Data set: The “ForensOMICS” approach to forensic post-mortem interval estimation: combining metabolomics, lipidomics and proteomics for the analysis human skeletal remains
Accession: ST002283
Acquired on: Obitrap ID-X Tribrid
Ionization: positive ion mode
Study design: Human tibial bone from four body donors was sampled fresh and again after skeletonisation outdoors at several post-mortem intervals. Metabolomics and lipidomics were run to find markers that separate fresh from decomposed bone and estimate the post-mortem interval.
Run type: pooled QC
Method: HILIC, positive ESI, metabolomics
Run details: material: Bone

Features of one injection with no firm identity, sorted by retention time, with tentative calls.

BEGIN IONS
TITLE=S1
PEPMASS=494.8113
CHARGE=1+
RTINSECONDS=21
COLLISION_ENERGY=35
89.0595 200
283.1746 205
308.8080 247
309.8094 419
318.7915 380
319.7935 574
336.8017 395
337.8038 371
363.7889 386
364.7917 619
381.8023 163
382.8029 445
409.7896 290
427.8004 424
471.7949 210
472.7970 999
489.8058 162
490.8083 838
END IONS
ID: Likely inorganic or metal-containing ion. Confidence 0.80.

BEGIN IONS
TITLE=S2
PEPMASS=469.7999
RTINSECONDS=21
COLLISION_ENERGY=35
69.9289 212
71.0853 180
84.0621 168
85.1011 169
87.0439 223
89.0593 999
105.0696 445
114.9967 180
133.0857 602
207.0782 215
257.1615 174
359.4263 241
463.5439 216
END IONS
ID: No formula scored well. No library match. The spectrum may be mixed.

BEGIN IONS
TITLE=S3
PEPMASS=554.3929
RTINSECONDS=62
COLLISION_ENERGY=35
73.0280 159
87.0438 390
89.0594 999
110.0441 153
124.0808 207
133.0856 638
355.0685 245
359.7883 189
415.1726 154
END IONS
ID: No formula scored well. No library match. The spectrum may be mixed.
